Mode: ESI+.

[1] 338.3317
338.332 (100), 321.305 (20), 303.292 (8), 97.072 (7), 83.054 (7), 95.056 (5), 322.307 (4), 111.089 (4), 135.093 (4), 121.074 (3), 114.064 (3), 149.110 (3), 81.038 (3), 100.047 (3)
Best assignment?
Precursor loses NH3 to 321.305, H2O + NH3 to 303.292. RT 8.2 min.

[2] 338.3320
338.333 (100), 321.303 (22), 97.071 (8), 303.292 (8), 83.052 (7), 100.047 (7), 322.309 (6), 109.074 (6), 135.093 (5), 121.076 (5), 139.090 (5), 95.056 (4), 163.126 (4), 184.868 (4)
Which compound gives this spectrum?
Precursor loses NH3 to 321.303, H2O + NH3 to 303.292. RT 8.2 min.

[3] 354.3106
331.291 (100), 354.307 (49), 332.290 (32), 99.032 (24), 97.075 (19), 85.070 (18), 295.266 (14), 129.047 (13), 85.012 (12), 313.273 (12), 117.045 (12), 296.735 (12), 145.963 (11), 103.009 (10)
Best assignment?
Not annotated. RT 7.9 min.

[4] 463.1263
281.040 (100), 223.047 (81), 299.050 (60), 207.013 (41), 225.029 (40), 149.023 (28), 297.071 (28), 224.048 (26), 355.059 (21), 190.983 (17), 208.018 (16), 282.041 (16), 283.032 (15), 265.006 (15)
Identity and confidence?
Best ion formula, uncertain: C22H23O11+. This ion alone may not settle the call. Some main peaks are unassigned, so the spectrum may be mixed. RT 6.8 min.

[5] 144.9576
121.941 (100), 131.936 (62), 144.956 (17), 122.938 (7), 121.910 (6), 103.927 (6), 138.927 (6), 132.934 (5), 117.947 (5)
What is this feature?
Reads as inorganic or metal-containing ion. RT 7.9 min.

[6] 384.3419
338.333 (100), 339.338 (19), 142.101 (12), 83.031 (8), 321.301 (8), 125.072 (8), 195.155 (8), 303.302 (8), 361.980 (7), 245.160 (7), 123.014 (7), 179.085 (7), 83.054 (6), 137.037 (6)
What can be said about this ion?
Precursor loses CH2O2 to 338.333. RT 7.6 min.

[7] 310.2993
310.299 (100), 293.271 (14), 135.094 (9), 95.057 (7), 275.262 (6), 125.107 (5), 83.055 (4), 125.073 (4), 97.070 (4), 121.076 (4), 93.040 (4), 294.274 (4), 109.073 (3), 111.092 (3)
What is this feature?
Precursor loses NH3 to 293.271, H2O + NH3 to 275.262. RT 7.7 min.

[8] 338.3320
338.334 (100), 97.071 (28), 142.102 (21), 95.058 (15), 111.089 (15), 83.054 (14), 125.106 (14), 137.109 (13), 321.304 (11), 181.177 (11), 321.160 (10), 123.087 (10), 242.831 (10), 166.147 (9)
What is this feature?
Precursor loses NH3 to 321.304. RT 7.6 min.

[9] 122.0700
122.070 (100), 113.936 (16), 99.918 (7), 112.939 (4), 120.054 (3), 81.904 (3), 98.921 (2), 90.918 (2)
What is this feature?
Reads as inorganic or metal-containing ion. A better scan would help confirm this. RT 5.5 min.

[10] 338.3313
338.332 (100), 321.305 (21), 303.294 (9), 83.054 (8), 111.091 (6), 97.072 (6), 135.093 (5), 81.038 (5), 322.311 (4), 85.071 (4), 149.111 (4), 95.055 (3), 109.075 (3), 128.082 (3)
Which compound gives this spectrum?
Precursor loses H2O + NH3 to 303.294. RT 8.2 min.

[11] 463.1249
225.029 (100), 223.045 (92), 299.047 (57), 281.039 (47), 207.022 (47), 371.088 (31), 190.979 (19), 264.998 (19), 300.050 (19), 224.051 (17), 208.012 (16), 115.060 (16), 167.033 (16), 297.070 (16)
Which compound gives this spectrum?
Best ion formula, uncertain: C22H23O11+. This ion alone may not settle the call. Some main peaks are unassigned, so the spectrum may be mixed. RT 6.8 min.

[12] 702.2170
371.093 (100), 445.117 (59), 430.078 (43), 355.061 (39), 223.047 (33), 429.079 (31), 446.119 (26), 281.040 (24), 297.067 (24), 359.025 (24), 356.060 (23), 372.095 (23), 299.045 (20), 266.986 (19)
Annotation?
Ranked ion formulas (unconfirmed): C32H36N3O15+ 0.09. RT 8.4 min.

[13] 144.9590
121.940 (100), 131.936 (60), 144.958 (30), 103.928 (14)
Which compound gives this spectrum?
Reads as inorganic or metal-containing ion. RT 8.5 min.

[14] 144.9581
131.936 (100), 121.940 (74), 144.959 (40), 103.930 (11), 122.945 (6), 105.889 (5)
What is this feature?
Reads as inorganic or metal-containing ion. RT 8.1 min.

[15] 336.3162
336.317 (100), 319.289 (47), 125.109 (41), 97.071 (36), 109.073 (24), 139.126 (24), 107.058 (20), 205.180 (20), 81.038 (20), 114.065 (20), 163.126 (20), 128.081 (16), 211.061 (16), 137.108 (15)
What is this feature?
Precursor loses NH3 to 319.289. RT 7.8 min.

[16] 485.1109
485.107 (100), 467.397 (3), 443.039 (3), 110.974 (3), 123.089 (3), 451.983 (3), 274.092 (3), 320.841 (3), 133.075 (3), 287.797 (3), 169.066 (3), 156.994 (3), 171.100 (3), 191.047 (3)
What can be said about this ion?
Best ion formula, uncertain: C22H22NaO11+. A better scan would help confirm this. RT 6.8 min.

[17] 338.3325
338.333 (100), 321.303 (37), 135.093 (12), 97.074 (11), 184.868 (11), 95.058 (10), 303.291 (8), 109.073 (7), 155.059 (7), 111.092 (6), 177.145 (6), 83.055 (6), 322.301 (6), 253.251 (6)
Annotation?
Not annotated. RT 8.2 min.

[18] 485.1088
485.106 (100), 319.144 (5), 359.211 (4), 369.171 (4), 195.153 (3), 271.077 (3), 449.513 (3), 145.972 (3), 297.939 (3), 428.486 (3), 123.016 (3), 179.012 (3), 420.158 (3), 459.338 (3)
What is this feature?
Best ion formula, uncertain: C22H22NaO11+. A better scan would help confirm this. RT 6.8 min.

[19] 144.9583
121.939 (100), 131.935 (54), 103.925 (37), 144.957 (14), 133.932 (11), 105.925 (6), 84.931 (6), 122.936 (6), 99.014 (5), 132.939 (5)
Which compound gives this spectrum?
Reads as inorganic or metal-containing ion. RT 7.9 min.

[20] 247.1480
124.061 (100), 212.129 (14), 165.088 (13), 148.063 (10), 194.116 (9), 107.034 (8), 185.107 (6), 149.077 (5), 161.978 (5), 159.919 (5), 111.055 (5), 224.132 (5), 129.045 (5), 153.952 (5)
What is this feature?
No annotation. RT 6.8 min.

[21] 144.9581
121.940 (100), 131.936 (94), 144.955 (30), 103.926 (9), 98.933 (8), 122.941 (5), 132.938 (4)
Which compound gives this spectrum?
Reads as inorganic or metal-containing ion. RT 8.1 min.

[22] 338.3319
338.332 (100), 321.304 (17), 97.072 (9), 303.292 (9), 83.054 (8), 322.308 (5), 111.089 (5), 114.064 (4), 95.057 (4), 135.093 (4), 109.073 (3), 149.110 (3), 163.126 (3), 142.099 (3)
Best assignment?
Precursor loses NH3 to 321.304, H2O + NH3 to 303.292. RT 8.2 min.

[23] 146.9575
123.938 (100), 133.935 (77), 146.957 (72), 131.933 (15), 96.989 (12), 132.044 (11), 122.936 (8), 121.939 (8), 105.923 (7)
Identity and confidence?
Reads as inorganic or metal-containing ion. RT 8.3 min.

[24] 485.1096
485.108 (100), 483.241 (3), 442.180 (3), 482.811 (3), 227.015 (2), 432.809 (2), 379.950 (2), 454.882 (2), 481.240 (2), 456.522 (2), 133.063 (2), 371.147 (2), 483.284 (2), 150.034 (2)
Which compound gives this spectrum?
Best ion formula, uncertain: C22H22NaO11+. A better scan would help confirm this. RT 6.8 min.

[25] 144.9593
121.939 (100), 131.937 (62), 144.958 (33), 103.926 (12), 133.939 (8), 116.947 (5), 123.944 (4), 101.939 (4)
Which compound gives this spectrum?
Reads as inorganic or metal-containing ion. RT 8.2 min.

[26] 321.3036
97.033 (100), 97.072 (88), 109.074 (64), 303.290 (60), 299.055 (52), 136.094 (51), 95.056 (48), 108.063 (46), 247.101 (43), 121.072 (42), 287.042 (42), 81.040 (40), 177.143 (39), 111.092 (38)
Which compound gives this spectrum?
No confident match or formula. RT 8.3 min.

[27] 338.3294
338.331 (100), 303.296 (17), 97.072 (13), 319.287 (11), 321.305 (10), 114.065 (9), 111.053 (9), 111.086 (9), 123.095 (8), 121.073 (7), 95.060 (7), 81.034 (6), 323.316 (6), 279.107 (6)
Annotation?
Not annotated. RT 8.1 min.

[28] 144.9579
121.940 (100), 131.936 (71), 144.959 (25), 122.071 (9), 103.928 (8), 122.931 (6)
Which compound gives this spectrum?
Reads as inorganic or metal-containing ion. RT 7.9 min.

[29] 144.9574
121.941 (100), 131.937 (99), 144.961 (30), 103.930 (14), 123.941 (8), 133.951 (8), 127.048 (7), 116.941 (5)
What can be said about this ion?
Reads as inorganic or metal-containing ion. RT 7.7 min.

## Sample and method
Instrument: maXis
Study design: Evaluation of a fecal sampling kit by LC-MS, comparing swab storage solutions of 95% versus 100% ethanol. Kit components (swabs, solutions) and solvents were run as blanks alongside human fecal swab samples.
Run type: blank
Dataset: 20200205 FecalKit LCMS Evaluation
